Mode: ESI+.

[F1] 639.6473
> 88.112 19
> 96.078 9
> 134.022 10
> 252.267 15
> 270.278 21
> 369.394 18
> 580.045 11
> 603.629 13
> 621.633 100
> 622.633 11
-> Composition C41H84NO3+; not identified further. The selected precursor is its M+1 isotope peak. The spectrum may be mixed. It comes off at 1136 s. Collision energy 30.

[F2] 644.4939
> 88.112 4
> 89.060 17 <C4H9O2+>
> 133.086 17 <C6H13O3+>
> 250.252 100 <C17H32N+>
> 250.284 7
-> Tentative composition C32H70NO11+. Likely class: Organooxygen compounds. A better scan would help confirm this. The spectrum may be mixed. It comes off at 1137 s. Collision energy 30.

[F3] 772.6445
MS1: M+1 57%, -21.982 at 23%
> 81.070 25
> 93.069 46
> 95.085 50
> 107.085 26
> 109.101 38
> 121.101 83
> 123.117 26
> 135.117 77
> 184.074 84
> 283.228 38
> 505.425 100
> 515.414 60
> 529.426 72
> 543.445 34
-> Fragments with one fitting formula: 123.117 C9H15+, 121.101 C9H13+, 107.085 C8H11+, 95.085 C7H11+, 93.069 C7H9+, 81.070 C6H9+. It comes off at 1135 s. Collision energy 30.

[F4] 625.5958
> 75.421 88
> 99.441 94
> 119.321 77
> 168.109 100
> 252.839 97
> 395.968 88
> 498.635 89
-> Tentative composition C39H78NO4+. The selected precursor is its M+1 isotope peak. It comes off at 1135 s. Collision energy 30.

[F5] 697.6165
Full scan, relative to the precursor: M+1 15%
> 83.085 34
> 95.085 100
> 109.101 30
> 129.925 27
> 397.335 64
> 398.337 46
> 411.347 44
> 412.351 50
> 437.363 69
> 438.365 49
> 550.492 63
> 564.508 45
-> Tentative composition C42H82NO6+. The selected precursor is its M+1 isotope peak. It comes off at 1134 s. Collision energy 30.

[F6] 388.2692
> 53.362 13
> 75.825 12
> 88.112 100 <C5H14N+>
> 144.901 13
> 270.747 13
-> Tentative composition C20H38NO6+. A better scan would help confirm this. The spectrum may be mixed. It comes off at 1135 s. Collision energy 30.

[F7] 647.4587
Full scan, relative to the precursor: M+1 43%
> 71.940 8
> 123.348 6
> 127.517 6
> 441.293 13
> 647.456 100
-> Tentative composition C42H64O3P+. A better scan would help confirm this. It comes off at 1134 s. Collision energy 30.

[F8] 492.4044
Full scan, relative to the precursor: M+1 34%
> 59.060 8
> 64.971 5
> 74.096 9 <C4H12N+>
> 88.112 18 <C5H14N+>
> 102.127 100 <C6H16N+>
> 191.066 5
> 336.036 5
> 380.168 5
-> Tentative composition C30H54NO4+. It comes off at 1136 s. Collision energy 30.

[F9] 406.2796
> 69.880 28
> 88.112 100 <C5H14N+>
> 88.987 22 <C2HO4+>
> 102.128 30 <C6H16N+>
> 165.130 27
-> Tentative composition C20H40NO7+. A better scan would help confirm this. The spectrum may be mixed. It comes off at 1137 s. Collision energy 30.

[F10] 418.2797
> 88.112 100 <C5H14N+>
> 102.127 31 <C6H16N+>
> 118.414 16
-> Tentative composition C21H40NO7+. A better scan would help confirm this. The spectrum may be mixed. It comes off at 1134 s. Collision energy 30.

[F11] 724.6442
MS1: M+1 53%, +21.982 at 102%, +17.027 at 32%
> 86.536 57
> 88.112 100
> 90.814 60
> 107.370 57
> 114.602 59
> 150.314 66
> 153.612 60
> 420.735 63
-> Tentative composition C44H86NO6+. A better scan would help confirm this. Much of the strong signal is not assigned to this ion. It comes off at 1134 s. Collision energy 30.

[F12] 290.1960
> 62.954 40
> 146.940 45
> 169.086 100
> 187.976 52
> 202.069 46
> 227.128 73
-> Tentative composition C14H28NO5+. A better scan would help confirm this. Much of the strong signal is not assigned to this ion. The spectrum may be mixed. It comes off at 1137 s. Collision energy 30.

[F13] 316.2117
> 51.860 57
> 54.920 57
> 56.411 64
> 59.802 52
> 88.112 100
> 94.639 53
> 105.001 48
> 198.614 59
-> Tentative composition C16H30NO5+. A better scan would help confirm this. Much of the strong signal is not assigned to this ion. The spectrum may be mixed. It comes off at 1135 s. Collision energy 30.

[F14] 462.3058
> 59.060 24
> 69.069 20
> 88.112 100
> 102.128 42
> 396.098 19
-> Fragments with one fitting formula: 102.128 C6H16N+, 88.112 C5H14N+, 59.060 C2H7N2+. The spectrum may be mixed. It comes off at 1136 s. Collision energy 30.

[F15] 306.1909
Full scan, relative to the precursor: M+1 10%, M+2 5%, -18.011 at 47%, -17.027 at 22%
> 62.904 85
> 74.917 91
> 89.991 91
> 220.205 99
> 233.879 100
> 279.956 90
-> Tentative composition C14H28NO6+. A better scan would help confirm this. Much of the strong signal is not assigned to this ion. It comes off at 1136 s. Collision energy 30.

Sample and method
Organism: Caenorhabditis elegans
MS platform: Thermo Orbitrap ID-X Tribrid
Material: whole worms (day 1 adults)
Method: positive mode lipidomics, C18
Genotype: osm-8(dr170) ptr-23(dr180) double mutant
Medium: NGM plates with OP50, 51 mM NaCl
Time: day 1 adult
Sample metadata: sample source: C.Elegans tissue
Title: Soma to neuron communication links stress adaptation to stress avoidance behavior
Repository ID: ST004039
